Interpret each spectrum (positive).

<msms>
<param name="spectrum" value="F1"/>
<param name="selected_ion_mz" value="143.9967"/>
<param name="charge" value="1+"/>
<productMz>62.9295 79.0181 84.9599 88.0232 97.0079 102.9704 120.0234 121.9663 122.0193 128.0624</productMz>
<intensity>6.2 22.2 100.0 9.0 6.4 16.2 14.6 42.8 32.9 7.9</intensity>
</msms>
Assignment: Reads as inorganic or metal-containing ion. A better scan would help confirm this. Retention time: 4.4 min.

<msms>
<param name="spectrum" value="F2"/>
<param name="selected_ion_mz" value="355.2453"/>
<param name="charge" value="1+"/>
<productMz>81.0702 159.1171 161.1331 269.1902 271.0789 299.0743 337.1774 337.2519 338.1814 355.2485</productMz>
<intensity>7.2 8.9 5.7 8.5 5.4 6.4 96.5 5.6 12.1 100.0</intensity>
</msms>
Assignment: Small ions: 161.1331 C12H17+, 159.1171 C12H15+, 81.0702 C6H9+. Retention time: 4.6 min.

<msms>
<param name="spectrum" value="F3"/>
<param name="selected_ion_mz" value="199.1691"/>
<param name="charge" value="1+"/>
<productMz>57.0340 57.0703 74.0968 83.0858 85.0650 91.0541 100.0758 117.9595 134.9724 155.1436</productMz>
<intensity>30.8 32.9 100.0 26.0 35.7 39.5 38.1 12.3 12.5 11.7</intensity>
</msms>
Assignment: Likely formula C12H22O2 ([M+H]+, ion C12H23O2+). Retention time: 4.2 min.
Annotated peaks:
- m/z 155.1436 C10H19O+ (loss of C2H4O)
- m/z 91.0541 C7H7+
- m/z 85.0650 C5H9O+
- m/z 83.0858 C6H11+
- m/z 57.0703 C4H9+
- m/z 57.0340 C3H5O+

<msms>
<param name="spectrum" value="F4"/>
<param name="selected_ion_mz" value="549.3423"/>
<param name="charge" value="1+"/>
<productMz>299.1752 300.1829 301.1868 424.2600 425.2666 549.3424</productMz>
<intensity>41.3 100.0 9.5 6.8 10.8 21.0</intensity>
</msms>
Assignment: Tentative composition C32H45N4O4+. Class: Tetrapyrroles and derivatives. A better scan would help confirm this. Retention time: 4.3 min.
Annotated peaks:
- m/z 549.3424 C32H45N4O4+ precursor
- m/z 425.2666 C25H35N3O3+•
- m/z 424.2600 C25H34N3O3+
- m/z 300.1829 C18H24N2O2+•
- m/z 299.1752 C18H23N2O2+

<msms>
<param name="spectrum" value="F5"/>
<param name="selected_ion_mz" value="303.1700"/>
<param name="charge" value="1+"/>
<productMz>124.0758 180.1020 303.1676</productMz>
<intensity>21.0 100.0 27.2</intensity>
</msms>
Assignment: Tentative composition C17H23N2O3+. Retention time: 4.2 min.
Annotated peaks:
- m/z 303.1676 C17H23N2O3+ precursor
- m/z 180.1020 C10H14NO2+
- m/z 124.0758 C7H10NO+

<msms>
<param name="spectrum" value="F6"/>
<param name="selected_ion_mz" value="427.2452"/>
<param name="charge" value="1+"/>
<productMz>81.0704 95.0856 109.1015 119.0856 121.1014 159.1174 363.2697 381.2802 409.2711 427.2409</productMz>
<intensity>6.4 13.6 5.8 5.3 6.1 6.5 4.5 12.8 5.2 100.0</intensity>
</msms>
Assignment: Small ions: 159.1174 C12H15+, 121.1014 C9H13+, 119.0856 C9H11+, 109.1015 C8H13+, 95.0856 C7H11+, 81.0704 C6H9+. Retention time: 4.5 min.

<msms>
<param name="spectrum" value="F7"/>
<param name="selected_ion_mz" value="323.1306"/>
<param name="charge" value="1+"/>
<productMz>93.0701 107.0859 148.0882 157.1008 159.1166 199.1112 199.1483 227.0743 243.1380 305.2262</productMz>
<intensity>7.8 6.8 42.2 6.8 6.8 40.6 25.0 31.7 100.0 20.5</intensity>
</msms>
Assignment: Small ions: 159.1166 C12H15+, 157.1008 C12H13+, 107.0859 C8H11+, 93.0701 C7H9+. Tentative formulas, best first: C17H23O4S+ (71% of fragment height). Retention time: 4.4 min.

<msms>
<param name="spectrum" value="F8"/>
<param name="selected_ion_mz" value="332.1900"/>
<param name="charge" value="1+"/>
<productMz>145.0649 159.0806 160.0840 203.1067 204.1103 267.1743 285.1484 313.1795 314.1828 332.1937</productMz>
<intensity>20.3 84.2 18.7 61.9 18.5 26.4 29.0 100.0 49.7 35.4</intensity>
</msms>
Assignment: Reads as calcium adduct ion (CaC18H30NO2+). Retention time: 4.6 min.

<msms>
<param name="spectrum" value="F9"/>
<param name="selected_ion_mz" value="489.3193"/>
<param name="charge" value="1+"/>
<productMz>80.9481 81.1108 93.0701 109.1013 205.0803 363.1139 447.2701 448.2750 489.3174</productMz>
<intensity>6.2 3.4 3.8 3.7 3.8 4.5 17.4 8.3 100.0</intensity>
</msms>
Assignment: Tentative composition C27H46NaO6+. Retention time: 4.4 min.

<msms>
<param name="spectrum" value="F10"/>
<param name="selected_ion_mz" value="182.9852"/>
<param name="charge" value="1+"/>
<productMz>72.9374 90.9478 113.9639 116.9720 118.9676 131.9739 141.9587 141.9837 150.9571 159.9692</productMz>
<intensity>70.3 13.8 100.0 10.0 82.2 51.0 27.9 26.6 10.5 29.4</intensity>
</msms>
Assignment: Reads as inorganic or metal-containing ion. Retention time: 4.5 min.

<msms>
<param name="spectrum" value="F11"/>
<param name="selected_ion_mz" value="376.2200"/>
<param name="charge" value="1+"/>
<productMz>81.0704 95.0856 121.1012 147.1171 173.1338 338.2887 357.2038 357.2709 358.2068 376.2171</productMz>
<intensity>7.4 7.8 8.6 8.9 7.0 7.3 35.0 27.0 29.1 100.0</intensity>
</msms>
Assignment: Small ions: 147.1171 C11H15+, 121.1012 C9H13+, 95.0856 C7H11+, 81.0704 C6H9+. Retention time: 4.5 min.

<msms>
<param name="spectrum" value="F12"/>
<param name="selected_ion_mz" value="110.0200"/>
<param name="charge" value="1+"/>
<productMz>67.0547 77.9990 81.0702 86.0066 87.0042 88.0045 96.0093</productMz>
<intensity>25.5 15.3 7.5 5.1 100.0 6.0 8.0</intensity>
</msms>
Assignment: No confident match or formula. Retention time: 4.6 min.

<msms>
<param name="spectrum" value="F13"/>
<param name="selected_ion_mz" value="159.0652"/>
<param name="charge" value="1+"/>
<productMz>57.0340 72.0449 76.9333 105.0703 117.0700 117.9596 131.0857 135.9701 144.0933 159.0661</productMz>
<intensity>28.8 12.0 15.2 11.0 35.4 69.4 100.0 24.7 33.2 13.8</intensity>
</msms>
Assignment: Tentative composition C7H11O4+. A better scan would help confirm this. Retention time: 4.3 min.

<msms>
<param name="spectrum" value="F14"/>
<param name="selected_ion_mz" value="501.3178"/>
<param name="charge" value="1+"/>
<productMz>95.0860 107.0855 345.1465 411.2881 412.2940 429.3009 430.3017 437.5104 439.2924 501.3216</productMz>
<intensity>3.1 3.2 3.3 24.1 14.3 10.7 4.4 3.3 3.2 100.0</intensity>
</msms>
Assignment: Tentative composition C28H46NaO6+. Retention time: 4.3 min.
Annotated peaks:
- m/z 501.3216 C28H46NaO6+ precursor
- m/z 429.3009 C27H41O4+ (loss of CH5NaO2)
- m/z 412.2940 C25H41NaO3+•
- m/z 411.2881 C25H40NaO3+ (loss of C3H6O3)
- m/z 107.0855 C8H11+
- m/z 95.0860 C7H11+

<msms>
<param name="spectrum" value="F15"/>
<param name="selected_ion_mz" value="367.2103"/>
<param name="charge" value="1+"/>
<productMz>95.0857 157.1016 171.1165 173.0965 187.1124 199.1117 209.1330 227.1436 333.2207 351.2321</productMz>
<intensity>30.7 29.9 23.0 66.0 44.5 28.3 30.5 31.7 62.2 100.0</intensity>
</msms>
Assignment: Small ions: 171.1165 C13H15+, 157.1016 C12H13+, 95.0857 C7H11+. Retention time: 4.5 min.

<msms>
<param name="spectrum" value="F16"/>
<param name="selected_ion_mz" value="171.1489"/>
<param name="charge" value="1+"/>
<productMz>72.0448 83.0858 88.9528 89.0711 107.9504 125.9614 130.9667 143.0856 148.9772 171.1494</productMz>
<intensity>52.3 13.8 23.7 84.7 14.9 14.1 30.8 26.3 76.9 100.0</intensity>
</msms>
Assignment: [M+H]+ of C9H18N2O; best candidate, uncertain: 3-Cyclohexyl-1,1-dimethylurea, CN(C)C(=O)NC1CCCCC1. Retention time: 4.4 min.

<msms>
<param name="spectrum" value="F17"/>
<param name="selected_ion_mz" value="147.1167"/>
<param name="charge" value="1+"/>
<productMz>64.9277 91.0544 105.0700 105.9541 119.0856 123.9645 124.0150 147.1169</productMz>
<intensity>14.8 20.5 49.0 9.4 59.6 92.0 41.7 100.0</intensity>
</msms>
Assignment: Tentative composition C11H15+. Retention time: 4.6 min.

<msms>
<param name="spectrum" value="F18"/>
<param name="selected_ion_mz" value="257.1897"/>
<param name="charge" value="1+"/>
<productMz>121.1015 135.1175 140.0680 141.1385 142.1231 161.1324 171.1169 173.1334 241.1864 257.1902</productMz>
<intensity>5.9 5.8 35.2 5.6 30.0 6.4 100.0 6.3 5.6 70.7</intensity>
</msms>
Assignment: Tentative composition C18H25O+. Retention time: 4.4 min.
Annotated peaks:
- m/z 257.1902 C18H25O+ precursor
- m/z 173.1334 C13H17+ (loss of C5H8O)
- m/z 171.1169 C13H15+ (loss of C5H10O)
- m/z 161.1324 C12H17+ (loss of C6H8O)
- m/z 135.1175 C10H15+
- m/z 121.1015 C9H13+
Structure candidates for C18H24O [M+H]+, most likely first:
- 3,5,5,6,7,7-hexamethyl-3,6-dihydro-2H-s-indacen-1-one, CC1CC(=O)c2cc3c(cc21)C(C)(C)C(C)C3(C)C 27%
- 1-(1,1,2,6-tetramethyl-3-propan-2-ylinden-5-yl)ethanone, CC(=O)c1cc2c(cc1C)C(C)(C)C(C)=C2C(C)C 8%
- none of these 65%

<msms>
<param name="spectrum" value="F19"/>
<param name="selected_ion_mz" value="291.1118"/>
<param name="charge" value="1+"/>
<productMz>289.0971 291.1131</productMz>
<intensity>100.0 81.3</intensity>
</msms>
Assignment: Tentative composition C18H15N2O2+. A better scan would help confirm this. Retention time: 4.4 min.

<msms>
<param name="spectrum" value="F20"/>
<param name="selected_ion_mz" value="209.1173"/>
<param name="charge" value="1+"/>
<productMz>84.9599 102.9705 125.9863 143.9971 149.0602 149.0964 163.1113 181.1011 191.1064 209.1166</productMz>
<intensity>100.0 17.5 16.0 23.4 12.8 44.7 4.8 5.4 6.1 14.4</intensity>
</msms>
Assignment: Ion formula C12H17O3+; adduct and structure open. Some main peaks are unassigned, so the spectrum may be mixed. Retention time: 4.4 min.

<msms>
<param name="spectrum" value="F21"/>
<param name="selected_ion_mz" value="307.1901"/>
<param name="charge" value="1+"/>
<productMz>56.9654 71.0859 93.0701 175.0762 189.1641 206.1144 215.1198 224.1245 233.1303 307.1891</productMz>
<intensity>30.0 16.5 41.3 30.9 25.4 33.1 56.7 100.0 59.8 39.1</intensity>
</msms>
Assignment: Ion formula C18H27O4+; adduct and structure open. A better scan would help confirm this. Retention time: 4.5 min.

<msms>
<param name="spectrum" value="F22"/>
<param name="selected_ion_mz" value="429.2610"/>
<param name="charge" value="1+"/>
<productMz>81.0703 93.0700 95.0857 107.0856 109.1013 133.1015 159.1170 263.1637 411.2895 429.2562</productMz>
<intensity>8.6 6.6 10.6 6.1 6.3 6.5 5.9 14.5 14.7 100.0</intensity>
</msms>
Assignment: Small ions: 159.1170 C12H15+, 133.1015 C10H13+, 109.1013 C8H13+, 107.0856 C8H11+, 95.0857 C7H11+, 93.0700 C7H9+, 81.0703 C6H9+. Retention time: 4.2 min.

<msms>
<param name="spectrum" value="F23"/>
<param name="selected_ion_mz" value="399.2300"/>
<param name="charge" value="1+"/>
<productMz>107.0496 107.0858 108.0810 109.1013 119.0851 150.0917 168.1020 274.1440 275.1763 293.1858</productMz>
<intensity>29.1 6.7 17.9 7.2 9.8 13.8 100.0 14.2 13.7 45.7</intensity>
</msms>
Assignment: Likely formula C23H30N2O4 ([M+H]+, ion C23H31N2O4+). Retention time: 4.3 min.
Annotated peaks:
- m/z 293.1858 C16H25N2O3+
- m/z 275.1763 C16H23N2O2+
- m/z 274.1440 C16H20NO3+
- m/z 168.1020 C9H14NO2+
- m/z 150.0917 C9H12NO+
- m/z 119.0851 C9H11+
- m/z 109.1013 C8H13+
- m/z 108.0810 C7H10N+
- m/z 107.0858 C8H11+
- m/z 107.0496 C7H7O+

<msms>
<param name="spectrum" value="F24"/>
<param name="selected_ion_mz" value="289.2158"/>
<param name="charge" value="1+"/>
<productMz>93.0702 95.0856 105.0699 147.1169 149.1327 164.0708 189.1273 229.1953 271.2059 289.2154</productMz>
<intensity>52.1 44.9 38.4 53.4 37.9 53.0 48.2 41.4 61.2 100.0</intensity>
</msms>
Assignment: Mass differences fit H2O to 271.2059, C2H4O2 to 229.1953. Small ions: 149.1327 C11H17+, 147.1169 C11H15+, 105.0699 C8H9+, 95.0856 C7H11+, 93.0702 C7H9+. Retention time: 4.3 min.

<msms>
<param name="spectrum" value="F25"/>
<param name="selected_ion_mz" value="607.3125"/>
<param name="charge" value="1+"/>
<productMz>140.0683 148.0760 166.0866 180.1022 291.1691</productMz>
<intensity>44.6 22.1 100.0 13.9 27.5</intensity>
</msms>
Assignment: Likely formula C33H42N4O7 ([M+H]+, ion C33H43N4O7+). Class: Tetrapyrroles and derivatives. A better scan would help confirm this. Retention time: 4.5 min.
Annotated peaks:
- m/z 180.1022 C10H14NO2+
- m/z 166.0866 C9H12NO2+
- m/z 148.0760 C9H10NO+

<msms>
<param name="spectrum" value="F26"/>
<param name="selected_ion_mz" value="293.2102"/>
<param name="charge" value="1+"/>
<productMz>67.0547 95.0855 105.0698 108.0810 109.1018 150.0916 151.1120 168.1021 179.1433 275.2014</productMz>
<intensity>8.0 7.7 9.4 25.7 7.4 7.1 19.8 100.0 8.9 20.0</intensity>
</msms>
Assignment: Ion formula C18H29O3+; adduct and structure open. Some main peaks are unassigned, so the spectrum may be mixed. Retention time: 4.6 min.

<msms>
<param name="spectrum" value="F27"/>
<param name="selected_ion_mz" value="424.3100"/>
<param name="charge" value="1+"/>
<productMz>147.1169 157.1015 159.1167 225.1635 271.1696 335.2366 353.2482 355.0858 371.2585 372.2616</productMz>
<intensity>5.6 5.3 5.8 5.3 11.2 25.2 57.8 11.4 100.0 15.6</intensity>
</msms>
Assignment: Small ions: 159.1167 C12H15+, 157.1015 C12H13+, 147.1169 C11H15+. Retention time: 4.3 min.

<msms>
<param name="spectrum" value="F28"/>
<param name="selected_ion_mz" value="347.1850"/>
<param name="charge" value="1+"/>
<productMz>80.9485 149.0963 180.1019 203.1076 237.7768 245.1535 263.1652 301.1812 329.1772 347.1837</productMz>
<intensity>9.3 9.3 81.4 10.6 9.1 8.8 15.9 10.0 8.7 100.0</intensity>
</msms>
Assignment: Tentative composition C20H27O5+. Retention time: 4.4 min.

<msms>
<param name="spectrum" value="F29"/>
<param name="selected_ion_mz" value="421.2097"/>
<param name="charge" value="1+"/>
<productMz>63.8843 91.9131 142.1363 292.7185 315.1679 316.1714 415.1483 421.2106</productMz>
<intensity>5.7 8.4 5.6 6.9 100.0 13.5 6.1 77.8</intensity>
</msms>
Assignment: Tentative composition C23H30N2NaO4+. Retention time: 4.6 min.
Annotated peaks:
- m/z 421.2106 C23H30N2NaO4+ precursor
- m/z 315.1679 C16H24N2NaO3+

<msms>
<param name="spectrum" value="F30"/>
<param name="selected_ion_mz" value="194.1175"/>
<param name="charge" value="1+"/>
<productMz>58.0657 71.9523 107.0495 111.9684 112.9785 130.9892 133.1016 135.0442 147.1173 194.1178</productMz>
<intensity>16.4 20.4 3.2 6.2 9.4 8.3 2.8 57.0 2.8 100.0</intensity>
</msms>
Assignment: Likely formula C11H16NO2 ([M]+, ion C11H16NO2+). Retention time: 4.2 min.
Annotated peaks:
- m/z 194.1178 C11H16NO2+ precursor
- m/z 135.0442 C8H7O2+ (loss of C3H9N)
- m/z 133.1016 C10H13+ (loss of CH3NO2)
- m/z 107.0495 C7H7O+ (loss of C4H9NO)
- m/z 58.0657 C3H8N+
Structure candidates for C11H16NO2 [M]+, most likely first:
- (4-carboxyphenyl)methyl-trimethylazanium, C[N+](C)(C)Cc1ccc(C(=O)O)cc1 48%
- (3-carboxyphenyl)methyl-trimethylazanium, C[N+](C)(C)Cc1cccc(C(=O)O)c1 3%
- none of these 49%

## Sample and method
Organism: Rattus norvegicus
Acquired on: Q Exactive
Preparation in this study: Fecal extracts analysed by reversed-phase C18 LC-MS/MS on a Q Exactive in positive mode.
This injection: treatment: control diet; setting: chronic disruption of rhythms; material: feces
Dataset: ONR Primary - Rat - fecal
MassIVE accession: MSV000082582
